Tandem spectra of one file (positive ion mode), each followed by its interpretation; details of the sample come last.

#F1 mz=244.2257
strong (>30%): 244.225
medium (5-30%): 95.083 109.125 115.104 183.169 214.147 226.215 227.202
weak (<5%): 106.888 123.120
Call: The ion is C14H30NO2+. Retention time: 5.5 min.

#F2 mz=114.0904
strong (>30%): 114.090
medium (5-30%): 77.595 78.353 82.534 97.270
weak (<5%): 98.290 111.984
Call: The ion is C6H12NO+. A better scan would help confirm this. Retention time: 4.7 min.

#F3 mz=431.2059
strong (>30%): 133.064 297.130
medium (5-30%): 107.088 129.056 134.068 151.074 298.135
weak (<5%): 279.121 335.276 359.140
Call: Tentative composition C24H31O7+. A better scan would help confirm this. Retention time: 5.1 min.
Fragment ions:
- m/z 298.135 C22H18O+•
- m/z 151.074 C9H11O2+
- m/z 133.064 C9H9O+

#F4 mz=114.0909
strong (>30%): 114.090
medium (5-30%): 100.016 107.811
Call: Tentative composition C6H12NO+. A better scan would help confirm this. Retention time: 5.0 min.

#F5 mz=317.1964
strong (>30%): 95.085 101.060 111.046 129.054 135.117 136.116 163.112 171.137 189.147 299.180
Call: Tentative composition C16H29O6+. A better scan would help confirm this. Some main peaks are unassigned, so the spectrum may be mixed. Retention time: 4.7 min.

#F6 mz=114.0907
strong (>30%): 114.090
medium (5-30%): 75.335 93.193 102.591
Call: The ion is C6H12NO+. A better scan would help confirm this. Retention time: 5.1 min.

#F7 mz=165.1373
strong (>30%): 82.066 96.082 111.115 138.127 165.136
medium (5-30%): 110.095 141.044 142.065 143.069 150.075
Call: Tentative composition C10H17N2+. A better scan would help confirm this. Some main peaks are unassigned, so the spectrum may be mixed. Retention time: 4.4 min.

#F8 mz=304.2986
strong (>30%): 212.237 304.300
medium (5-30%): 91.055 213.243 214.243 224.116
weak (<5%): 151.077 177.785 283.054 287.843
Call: The ion is C21H38N+. Class: Benzene and substituted derivatives. A better scan would help confirm this. Retention time: 5.9 min.
Fragment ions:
- m/z 304.300 C21H38N+ precursor
- m/z 212.237 C14H30N+ (C7H8 lost)
- m/z 91.055 C7H7+

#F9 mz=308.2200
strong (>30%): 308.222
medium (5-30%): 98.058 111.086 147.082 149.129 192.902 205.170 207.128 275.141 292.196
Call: Tentative composition C18H30NO3+. A better scan would help confirm this. Some main peaks are unassigned, so the spectrum may be mixed. Retention time: 4.9 min.

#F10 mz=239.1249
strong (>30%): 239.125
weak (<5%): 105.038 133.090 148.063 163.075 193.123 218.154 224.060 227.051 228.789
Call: The ion is C11H20NaO4+. Another ion of the same compound would help confirm this. Retention time: 4.4 min.

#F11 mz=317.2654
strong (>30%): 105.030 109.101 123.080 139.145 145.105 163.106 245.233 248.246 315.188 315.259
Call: Low-mass fragments fit 109.101 C8H13+. Retention time: 5.3 min.

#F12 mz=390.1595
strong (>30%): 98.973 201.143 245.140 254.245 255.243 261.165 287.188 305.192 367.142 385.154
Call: Not annotated. Retention time: 5.7 min.

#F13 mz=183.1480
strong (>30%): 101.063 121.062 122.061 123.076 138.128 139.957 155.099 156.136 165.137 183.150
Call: Tentative composition C10H19N2O+. A better scan would help confirm this. Some main peaks are unassigned, so the spectrum may be mixed. Retention time: 4.4 min.

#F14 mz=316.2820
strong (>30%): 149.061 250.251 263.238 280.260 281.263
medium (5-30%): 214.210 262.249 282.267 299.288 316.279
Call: Tentative composition C18H38NO3+. A better scan would help confirm this. Some main peaks are unassigned, so the spectrum may be mixed. Retention time: 5.2 min.

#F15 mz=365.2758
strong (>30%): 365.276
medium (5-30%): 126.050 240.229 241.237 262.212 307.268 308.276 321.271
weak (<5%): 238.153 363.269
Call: Tentative composition C19H38N2NaO3+. A better scan would help confirm this. Retention time: 4.8 min.

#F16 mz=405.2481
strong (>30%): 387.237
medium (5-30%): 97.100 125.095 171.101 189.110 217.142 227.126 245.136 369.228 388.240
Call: Tentative composition C20H37O8+. Retention time: 4.3 min.
Fragment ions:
- m/z 387.237 C20H35O7+ (H2O lost)
- m/z 369.228 C20H33O6+ (2 H2O lost)
- m/z 245.136 C12H21O5+ (C8H16O3 lost)
- m/z 227.126 C12H19O4+ (C8H18O4 lost)
- m/z 217.142 C11H21O4+ (C9H16O4 lost)
- m/z 189.110 C9H17O4+
- m/z 171.101 C9H15O3+
- m/z 125.095 C8H13O+
- m/z 97.100 C7H13+

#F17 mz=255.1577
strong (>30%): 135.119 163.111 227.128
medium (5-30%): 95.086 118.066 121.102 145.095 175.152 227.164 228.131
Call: Tentative composition C14H23O4+. Some main peaks are unassigned, so the spectrum may be mixed. Retention time: 5.1 min.

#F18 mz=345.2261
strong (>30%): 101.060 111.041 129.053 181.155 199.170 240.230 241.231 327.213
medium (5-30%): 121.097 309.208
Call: The ion is C18H33O6+. A better scan would help confirm this. Some main peaks are unassigned, so the spectrum may be mixed. Retention time: 5.3 min.

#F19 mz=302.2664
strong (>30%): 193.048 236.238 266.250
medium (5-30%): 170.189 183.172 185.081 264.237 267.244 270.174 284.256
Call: Tentative composition C17H36NO3+. A better scan would help confirm this. Some main peaks are unassigned, so the spectrum may be mixed. Retention time: 5.0 min.

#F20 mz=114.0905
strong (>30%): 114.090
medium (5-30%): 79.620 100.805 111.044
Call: The ion is C6H12NO+. A better scan would help confirm this. Retention time: 5.1 min.

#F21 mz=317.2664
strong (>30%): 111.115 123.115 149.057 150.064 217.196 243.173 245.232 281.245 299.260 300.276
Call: Tentative composition C18H37O4+. Some main peaks are unassigned, so the spectrum may be mixed. Retention time: 5.7 min.

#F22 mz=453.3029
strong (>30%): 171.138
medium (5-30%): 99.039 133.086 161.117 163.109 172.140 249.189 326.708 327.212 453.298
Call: Tentative composition C22H45O9+. A better scan would help confirm this. Retention time: 5.1 min.
Chance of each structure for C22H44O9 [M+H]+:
- CCCCC(CC)C(=O)OCCOCCOCCOCCOCCOCCOCCO, p=0.09
- CCCCCCCC(=O)OCCOCCOCCOCCOCCOCCOCCO, p=0.06
- something else, p=0.85
Fragment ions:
- m/z 171.138 C10H19O2+
- m/z 161.117 C8H17O3+
- m/z 133.086 C6H13O3+

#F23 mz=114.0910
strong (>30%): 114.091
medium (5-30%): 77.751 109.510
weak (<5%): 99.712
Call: The ion is C6H12NO+. A better scan would help confirm this. Retention time: 5.2 min.

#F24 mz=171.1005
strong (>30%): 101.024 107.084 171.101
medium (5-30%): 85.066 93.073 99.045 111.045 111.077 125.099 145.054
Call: The ion is C9H15O3+. A better scan would help confirm this. Retention time: 4.2 min.

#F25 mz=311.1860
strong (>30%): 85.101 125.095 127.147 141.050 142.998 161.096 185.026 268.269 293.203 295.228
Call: Tentative composition C17H27O5+. This spectrum alone may not be enough to confirm it. Some main peaks are unassigned, so the spectrum may be mixed. Retention time: 5.7 min.

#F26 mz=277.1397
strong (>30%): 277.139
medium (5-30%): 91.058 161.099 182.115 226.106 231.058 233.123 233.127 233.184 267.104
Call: Tentative composition C14H22NaO4+. Another ion of the same compound would help confirm this. Some main peaks are unassigned, so the spectrum may be mixed. Retention time: 4.7 min.

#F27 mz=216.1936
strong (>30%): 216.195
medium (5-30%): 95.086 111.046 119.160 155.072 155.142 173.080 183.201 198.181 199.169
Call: The ion is C12H26NO2+. A better scan would help confirm this. Retention time: 4.7 min.

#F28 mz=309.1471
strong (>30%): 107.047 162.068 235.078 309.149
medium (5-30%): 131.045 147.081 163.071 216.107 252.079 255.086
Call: Tentative composition C20H21O3+. Some main peaks are unassigned, so the spectrum may be mixed. Retention time: 4.9 min.

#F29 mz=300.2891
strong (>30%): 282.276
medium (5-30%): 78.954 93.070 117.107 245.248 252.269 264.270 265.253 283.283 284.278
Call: The ion is C18H38NO2+. Retention time: 5.8 min.

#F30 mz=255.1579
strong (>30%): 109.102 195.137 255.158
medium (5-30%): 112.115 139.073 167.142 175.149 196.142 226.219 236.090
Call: Tentative composition C14H23O4+. Retention time: 4.6 min.

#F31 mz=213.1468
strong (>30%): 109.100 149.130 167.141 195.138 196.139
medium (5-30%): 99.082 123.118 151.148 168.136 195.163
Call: Tentative composition C12H21O3+. Retention time: 5.0 min.

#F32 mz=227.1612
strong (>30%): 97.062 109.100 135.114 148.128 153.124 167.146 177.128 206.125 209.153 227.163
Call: Unknown. Retention time: 5.3 min.

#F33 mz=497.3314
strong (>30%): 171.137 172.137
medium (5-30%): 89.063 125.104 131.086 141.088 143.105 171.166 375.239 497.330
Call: Tentative composition C24H49O10+. A better scan would help confirm this. Some main peaks are unassigned, so the spectrum may be mixed. Retention time: 5.1 min.

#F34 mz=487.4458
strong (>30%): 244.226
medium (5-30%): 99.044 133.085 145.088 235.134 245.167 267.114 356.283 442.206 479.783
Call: Tentative composition C28H59N2O4+. A better scan would help confirm this. Some main peaks are unassigned, so the spectrum may be mixed. Retention time: 5.5 min.

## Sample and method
Organism or sample type: Homo sapiens
Mass spectrometer: maXis
Material: skin swab, thumb
Method: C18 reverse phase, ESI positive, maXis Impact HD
Extract: ethanol-water (1:1)
Clinical group: healthy
Project: Forensic study, swabs of hands and objects, 80 volunteers.
Tags: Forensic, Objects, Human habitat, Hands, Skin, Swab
